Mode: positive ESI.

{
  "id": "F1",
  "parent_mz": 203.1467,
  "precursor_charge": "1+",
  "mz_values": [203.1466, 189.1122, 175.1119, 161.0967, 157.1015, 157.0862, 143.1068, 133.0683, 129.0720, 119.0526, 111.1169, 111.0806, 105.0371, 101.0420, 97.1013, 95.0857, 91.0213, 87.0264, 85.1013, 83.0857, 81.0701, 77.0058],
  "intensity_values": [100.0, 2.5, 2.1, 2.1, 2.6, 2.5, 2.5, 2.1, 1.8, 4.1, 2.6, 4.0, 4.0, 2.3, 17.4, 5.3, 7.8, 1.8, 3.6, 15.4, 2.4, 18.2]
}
Ion C11H23OS+, likely [M+H]+ of C11H22OS; structure open. Eluted at 497 s.
Peak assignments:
- 77.0058 C2H5OS+
- 81.0701 C6H9+
- 83.0857 C6H11+
- 85.1013 C6H13+
- 87.0264 C4H7S+
- 91.0213 C3H7OS+
- 95.0857 C7H11+
- 97.1013 C7H13+
- 101.0420 C5H9S+
- 105.0371 C4H9OS+
- 111.0806 C7H11O+
- 111.1169 C8H15+
- 119.0526 C5H11OS+
- 133.0683 C6H13OS+
- 203.1466 C11H23OS+ (precursor)

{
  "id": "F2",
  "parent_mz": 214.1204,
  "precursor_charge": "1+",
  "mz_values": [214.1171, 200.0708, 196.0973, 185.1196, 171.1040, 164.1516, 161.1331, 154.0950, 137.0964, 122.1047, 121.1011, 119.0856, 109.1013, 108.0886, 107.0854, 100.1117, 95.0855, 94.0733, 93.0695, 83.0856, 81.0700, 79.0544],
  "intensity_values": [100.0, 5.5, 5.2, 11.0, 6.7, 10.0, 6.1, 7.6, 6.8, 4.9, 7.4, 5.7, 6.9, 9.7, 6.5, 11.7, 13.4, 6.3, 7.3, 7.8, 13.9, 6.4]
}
Ion formula probably C12H17NNaO+. This scan alone may not settle the call. Eluted at 477 s.
Peak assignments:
- 79.0544 C6H7+
- 81.0700 C6H9+
- 83.0856 C6H11+
- 93.0695 C7H9+
- 95.0855 C7H11+
- 100.1117 C6H14N+
- 107.0854 C8H11+
- 109.1013 C8H13+
- 119.0856 C9H11+
- 121.1011 C9H13+
- 137.0964 C9H13O+
- 161.1331 C12H17+

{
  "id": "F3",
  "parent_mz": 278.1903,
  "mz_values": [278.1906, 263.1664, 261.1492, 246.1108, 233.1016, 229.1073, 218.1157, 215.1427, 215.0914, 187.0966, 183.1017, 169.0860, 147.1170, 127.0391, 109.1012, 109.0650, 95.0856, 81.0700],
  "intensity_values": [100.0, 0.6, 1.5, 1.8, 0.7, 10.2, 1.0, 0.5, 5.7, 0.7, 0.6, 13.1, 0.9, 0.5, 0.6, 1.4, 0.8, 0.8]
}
Composition C20H24N+; not identified further. This scan alone may not settle the call. Eluted at 483 s.

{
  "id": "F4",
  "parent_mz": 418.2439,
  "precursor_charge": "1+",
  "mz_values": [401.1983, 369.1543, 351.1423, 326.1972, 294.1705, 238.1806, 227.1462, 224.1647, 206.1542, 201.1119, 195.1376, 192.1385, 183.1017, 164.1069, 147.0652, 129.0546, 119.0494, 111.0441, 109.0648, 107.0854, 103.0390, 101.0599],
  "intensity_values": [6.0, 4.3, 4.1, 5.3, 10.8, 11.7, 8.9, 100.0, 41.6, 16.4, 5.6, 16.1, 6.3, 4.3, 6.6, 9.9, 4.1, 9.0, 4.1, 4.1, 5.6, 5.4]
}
Ion formula probably C20H36NO8+. Eluted at 482 s.
Peak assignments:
- 101.0599 C5H9O2+
- 103.0390 C4H7O3+
- 107.0854 C8H11+
- 109.0648 C7H9O+
- 111.0441 C6H7O2+
- 119.0494 C8H7O+
- 129.0546 C6H9O3+
- 147.0652 C6H11O4+
- 164.1069 C10H14NO+
- 183.1017 C10H15O3+
- 192.1385 C12H18NO+
- 195.1376 C12H19O2+
- 201.1119 C10H17O4+
- 206.1542 C13H20NO+
- 224.1647 C13H22NO2+
- 238.1806 C14H24NO2+
- 326.1972 C17H28NO5+

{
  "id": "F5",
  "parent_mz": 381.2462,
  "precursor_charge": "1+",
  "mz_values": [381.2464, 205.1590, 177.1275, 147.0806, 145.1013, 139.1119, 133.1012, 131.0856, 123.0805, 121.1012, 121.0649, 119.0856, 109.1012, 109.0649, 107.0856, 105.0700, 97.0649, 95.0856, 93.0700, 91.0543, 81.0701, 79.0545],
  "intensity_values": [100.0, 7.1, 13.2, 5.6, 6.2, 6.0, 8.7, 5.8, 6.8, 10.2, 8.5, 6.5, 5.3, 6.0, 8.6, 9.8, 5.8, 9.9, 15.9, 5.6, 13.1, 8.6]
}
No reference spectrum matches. Tentative formulas, best first: C22H37O3S+ (score 0.54, explains 100%). Under C22H37O3S+: fragment formulas: 205.1590 C14H21O+, 177.1275 C12H17O+, 147.0806 C10H11O+, 145.1013 C11H13+, 139.1119 C9H15O+, 133.1012 C10H13+, 131.0856 C10H11+, 123.0805 C8H11O+, 121.1012 C9H13+, 121.0649 C8H9O+, 119.0856 C9H11+, 109.1012 C8H13+, 109.0649 C7H9O+, 107.0856 C8H11+, 105.0700 C8H9+, 97.0649 C6H9O+, 95.0856 C7H11+, 93.0700 C7H9+, 91.0543 C7H7+, 81.0701 C6H9+, 79.0545 C6H7+. Eluted at 496 s.

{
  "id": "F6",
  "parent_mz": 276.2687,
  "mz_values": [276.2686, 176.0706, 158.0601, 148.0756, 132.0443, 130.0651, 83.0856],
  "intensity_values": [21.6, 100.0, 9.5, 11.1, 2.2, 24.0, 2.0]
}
Ion formula probably C19H34N+. This scan alone may not settle the call. Much of the strong signal is not assigned to this ion. Eluted at 486 s.

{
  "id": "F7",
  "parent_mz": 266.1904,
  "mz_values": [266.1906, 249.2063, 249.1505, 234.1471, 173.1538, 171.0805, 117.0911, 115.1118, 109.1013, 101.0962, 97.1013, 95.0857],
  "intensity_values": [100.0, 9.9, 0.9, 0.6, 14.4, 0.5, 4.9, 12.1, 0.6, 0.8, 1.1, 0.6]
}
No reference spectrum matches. No formula scored well. By mass alone: 173.1538 C10H21O2+, 117.0911 C6H13O2+, 115.1118 C7H15O+, 101.0962 C6H13O+. Eluted at 494 s.

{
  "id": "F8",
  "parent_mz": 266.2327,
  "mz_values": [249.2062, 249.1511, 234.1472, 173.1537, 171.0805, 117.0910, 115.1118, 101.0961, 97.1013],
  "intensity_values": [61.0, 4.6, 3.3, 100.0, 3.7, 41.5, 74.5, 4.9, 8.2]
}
Likely Tri(propylene glycol) butyl ether, CCCCOCC(C)OCC(C)OCC(C)O (C13H28O4, [M+NH4]+). Class: Organooxygen compounds. Eluted at 493 s.
Peak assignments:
- 97.1013 C7H13+
- 101.0961 C6H13O+
- 115.1118 C7H15O+
- 117.0910 C6H13O2+
- 173.1537 C10H21O2+
- 249.2062 C13H29O4+
Chance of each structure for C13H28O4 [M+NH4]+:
- Tri(propylene glycol) butyl ether, CCCCOCC(C)OCC(C)OCC(C)O, p=0.71
- 3-[3-(3-butoxypropoxy)propoxy]propan-1-ol, CCCCOCCCOCCCOCCCO, p=0.08
- other, p=0.21

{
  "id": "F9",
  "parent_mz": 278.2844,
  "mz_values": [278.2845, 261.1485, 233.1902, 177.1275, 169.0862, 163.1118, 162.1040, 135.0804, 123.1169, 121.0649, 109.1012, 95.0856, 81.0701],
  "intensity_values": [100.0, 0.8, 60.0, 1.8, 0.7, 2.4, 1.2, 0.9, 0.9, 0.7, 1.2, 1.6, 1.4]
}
Ion formula probably C19H36N+. Eluted at 492 s.

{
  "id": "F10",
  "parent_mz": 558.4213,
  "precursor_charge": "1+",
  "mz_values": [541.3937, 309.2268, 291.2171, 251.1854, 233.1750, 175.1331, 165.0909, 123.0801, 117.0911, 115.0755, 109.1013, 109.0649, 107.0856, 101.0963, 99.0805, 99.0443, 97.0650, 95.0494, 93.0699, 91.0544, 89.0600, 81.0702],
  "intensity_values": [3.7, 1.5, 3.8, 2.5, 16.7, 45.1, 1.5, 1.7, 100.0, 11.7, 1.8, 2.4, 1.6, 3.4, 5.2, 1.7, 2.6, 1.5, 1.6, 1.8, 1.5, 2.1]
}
Tentatively PPG (9), CC(O)COC(C)COC(C)COC(C)COC(C)COC(C)COC(C)COC(C)COC(C)CO (C27H56O10, [M+NH4]+). Eluted at 512 s.
Peak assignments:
- 99.0805 C6H11O+
- 115.0755 C6H11O2+
- 117.0911 C6H13O2+
- 175.1331 C9H19O3+
- 233.1750 C12H25O4+
Chance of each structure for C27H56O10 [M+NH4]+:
- PPG (9), CC(O)COC(C)COC(C)COC(C)COC(C)COC(C)COC(C)COC(C)COC(C)CO, p=0.66
- other, p=0.34

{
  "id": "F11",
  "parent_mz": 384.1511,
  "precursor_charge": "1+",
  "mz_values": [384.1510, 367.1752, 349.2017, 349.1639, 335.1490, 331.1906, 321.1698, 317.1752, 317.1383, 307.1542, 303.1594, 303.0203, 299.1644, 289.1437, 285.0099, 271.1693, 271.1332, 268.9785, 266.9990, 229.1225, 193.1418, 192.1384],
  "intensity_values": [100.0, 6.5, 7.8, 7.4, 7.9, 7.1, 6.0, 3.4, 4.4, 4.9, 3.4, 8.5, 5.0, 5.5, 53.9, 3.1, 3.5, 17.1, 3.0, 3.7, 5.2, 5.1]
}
Reads as siloxane background ion. Eluted at 483 s.

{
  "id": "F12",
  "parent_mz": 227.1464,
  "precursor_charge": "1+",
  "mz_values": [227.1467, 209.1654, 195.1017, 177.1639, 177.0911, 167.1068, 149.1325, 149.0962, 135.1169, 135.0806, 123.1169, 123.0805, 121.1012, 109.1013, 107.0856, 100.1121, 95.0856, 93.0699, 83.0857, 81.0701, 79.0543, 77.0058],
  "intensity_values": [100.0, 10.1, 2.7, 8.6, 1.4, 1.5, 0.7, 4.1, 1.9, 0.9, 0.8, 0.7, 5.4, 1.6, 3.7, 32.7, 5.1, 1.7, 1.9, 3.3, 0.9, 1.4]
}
Ion formula probably C13H23OS+. The call may need more than this one scan. Eluted at 481 s.

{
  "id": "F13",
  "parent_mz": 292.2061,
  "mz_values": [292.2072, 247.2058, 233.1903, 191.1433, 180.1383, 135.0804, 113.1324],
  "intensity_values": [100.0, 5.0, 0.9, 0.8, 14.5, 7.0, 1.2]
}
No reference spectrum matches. No formula scored well. By mass alone: 113.1324 C8H17+. Eluted at 511 s.

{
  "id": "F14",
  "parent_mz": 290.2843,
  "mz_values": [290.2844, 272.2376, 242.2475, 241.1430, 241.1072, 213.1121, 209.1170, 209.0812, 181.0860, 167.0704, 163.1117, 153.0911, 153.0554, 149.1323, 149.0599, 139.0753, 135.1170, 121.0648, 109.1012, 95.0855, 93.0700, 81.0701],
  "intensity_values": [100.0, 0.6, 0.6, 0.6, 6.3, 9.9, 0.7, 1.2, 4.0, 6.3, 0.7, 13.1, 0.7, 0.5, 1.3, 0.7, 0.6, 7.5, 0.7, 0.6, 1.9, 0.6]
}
Ion formula probably C20H36N+. The call may need more than this one scan. Eluted at 514 s.

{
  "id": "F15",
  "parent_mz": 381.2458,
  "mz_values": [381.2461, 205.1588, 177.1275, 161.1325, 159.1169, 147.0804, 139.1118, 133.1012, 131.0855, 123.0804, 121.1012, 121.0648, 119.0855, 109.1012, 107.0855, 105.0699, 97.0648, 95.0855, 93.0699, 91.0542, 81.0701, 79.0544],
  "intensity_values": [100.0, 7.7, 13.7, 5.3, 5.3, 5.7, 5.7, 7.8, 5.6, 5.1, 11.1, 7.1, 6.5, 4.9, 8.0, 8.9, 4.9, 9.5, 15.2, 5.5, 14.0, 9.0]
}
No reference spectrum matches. Tentative formulas, best first: C22H37O3S+ (score 0.56, explains 100%). Under C22H37O3S+: peaks explained: 205.1588 C14H21O+, 177.1275 C12H17O+, 161.1325 C12H17+, 159.1169 C12H15+, 147.0804 C10H11O+, 139.1118 C9H15O+, 133.1012 C10H13+, 131.0855 C10H11+, 123.0804 C8H11O+, 121.1012 C9H13+, 121.0648 C8H9O+, 119.0855 C9H11+, 109.1012 C8H13+, 107.0855 C8H11+, 105.0699 C8H9+, 97.0648 C6H9O+, 95.0855 C7H11+, 93.0699 C7H9+, 91.0542 C7H7+, 81.0701 C6H9+, 79.0544 C6H7+. Eluted at 476 s.

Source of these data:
Source given for the study: environmental samples
Mass spectrometer: Q Exactive
Study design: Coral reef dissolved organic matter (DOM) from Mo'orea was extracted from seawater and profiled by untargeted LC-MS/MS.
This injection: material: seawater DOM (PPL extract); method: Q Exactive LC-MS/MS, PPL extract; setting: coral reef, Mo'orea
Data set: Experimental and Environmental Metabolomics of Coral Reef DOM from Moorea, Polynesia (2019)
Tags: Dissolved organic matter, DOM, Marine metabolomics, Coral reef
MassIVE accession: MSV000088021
